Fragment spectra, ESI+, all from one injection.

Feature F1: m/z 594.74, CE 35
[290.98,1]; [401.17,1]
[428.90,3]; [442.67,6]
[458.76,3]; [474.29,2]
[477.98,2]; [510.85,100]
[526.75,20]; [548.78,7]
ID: Reads as inorganic or metal-containing ion. Estimated probability 0.65. It comes off at 11.1 min.

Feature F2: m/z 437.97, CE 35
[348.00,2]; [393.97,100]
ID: Reads as inorganic or metal-containing ion. This scan alone may not settle the call. Estimated probability 0.78. It comes off at 13.8 min.

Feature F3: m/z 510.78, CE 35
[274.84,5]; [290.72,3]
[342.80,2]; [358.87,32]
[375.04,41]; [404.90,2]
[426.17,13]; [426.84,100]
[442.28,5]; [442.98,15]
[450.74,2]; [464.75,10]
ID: Reads as inorganic or metal-containing ion. Estimated probability 0.65. It comes off at 11.0 min.

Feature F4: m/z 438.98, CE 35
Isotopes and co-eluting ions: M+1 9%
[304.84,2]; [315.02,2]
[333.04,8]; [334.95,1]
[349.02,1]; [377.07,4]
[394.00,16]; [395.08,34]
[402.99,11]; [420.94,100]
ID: Reads as inorganic or metal-containing ion. This scan alone may not settle the call. Estimated probability 0.78. It comes off at 13.5 min.

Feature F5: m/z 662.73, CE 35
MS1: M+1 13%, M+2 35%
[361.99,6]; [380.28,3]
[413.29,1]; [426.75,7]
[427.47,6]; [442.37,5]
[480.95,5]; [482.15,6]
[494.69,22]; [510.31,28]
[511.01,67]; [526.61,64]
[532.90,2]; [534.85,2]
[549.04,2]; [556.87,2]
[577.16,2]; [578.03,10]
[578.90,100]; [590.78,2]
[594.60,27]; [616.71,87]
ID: Reads as inorganic or metal-containing ion. Estimated probability 0.65. It comes off at 11.0 min.

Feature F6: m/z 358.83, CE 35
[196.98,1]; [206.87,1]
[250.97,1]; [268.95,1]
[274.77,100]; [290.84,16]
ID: Reads as inorganic or metal-containing ion. Estimated probability 0.65. It comes off at 11.1 min.

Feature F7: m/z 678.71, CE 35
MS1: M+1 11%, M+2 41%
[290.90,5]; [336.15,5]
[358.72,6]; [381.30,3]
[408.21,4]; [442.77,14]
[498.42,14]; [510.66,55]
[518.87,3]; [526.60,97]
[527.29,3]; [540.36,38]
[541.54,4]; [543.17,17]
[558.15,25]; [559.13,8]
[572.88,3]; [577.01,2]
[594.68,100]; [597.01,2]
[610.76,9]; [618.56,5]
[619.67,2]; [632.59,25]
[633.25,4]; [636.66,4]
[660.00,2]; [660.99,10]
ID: Reads as inorganic or metal-containing ion. Estimated probability 0.65. It comes off at 11.1 min.

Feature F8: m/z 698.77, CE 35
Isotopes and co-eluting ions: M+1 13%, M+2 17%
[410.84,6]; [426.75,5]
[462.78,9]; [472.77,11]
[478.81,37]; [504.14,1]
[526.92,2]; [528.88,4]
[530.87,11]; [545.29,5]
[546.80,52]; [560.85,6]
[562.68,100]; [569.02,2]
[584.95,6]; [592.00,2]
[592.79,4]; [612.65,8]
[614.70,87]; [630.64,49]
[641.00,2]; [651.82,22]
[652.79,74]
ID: Reads as inorganic or metal-containing ion. Estimated probability 0.65. It comes off at 11.0 min.

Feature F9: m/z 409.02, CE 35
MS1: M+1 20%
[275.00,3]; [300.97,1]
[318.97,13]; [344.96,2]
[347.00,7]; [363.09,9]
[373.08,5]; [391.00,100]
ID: Reads as inorganic or metal-containing ion. This scan alone may not settle the call. Estimated probability 0.78. It comes off at 13.6 min.

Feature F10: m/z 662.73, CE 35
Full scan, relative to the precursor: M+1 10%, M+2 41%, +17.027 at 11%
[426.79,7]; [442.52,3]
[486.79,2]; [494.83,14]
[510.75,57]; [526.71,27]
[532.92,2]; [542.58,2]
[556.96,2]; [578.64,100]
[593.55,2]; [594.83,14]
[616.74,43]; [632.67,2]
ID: Reads as inorganic or metal-containing ion. Estimated probability 0.65. It comes off at 11.0 min.

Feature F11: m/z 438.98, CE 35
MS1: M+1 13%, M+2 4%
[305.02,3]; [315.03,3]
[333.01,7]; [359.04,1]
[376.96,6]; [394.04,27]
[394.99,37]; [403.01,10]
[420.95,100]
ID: Reads as inorganic or metal-containing ion. Estimated probability 0.80. It comes off at 13.5 min.

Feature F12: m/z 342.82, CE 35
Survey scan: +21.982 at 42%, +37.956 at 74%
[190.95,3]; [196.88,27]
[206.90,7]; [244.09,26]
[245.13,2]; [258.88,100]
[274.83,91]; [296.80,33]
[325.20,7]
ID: Reads as inorganic or metal-containing ion. Estimated probability 0.65. It comes off at 11.2 min.

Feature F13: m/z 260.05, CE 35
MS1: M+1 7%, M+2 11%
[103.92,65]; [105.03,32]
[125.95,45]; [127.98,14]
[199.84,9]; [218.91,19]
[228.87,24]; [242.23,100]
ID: Reads as inorganic or metal-containing ion. Estimated probability 0.65. It comes off at 12.5 min.

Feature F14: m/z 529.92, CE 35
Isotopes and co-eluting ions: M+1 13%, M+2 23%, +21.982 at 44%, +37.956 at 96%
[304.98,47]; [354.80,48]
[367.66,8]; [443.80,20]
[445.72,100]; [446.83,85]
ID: Reads as inorganic or metal-containing ion. Estimated probability 0.65. It comes off at 11.2 min.

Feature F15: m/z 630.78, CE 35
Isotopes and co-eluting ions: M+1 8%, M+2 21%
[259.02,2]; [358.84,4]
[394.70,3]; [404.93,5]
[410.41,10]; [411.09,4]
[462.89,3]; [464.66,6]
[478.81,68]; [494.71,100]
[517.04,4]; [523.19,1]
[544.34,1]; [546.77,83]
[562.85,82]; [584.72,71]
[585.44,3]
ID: Reads as inorganic or metal-containing ion. Estimated probability 0.65. It comes off at 11.0 min.

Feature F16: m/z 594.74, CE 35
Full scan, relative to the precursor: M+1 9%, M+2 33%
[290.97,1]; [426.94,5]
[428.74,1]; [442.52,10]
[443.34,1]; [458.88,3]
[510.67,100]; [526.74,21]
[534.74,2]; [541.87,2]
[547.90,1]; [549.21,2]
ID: Reads as inorganic or metal-containing ion. Estimated probability 0.65. It comes off at 11.1 min.

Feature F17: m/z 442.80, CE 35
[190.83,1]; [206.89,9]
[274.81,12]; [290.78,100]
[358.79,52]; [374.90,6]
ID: Reads as inorganic or metal-containing ion. Estimated probability 0.65. It comes off at 11.2 min.

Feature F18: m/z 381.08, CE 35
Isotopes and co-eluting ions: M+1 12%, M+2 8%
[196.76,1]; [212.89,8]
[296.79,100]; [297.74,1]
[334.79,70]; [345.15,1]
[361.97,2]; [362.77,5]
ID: Reads as inorganic or metal-containing ion. Estimated probability 0.65. It comes off at 11.2 min.

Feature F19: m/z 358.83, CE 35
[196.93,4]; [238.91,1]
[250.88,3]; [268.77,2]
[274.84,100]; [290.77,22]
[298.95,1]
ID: Reads as inorganic or metal-containing ion. Estimated probability 0.65. It comes off at 11.1 min.

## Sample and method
Listed for the study as a whole: food metagenome, blank sample
Instrument: LTQ-FT (Thermo Fisher Scientific)
Sample metadata: food: Liquid milk; organism: food metagenome
Data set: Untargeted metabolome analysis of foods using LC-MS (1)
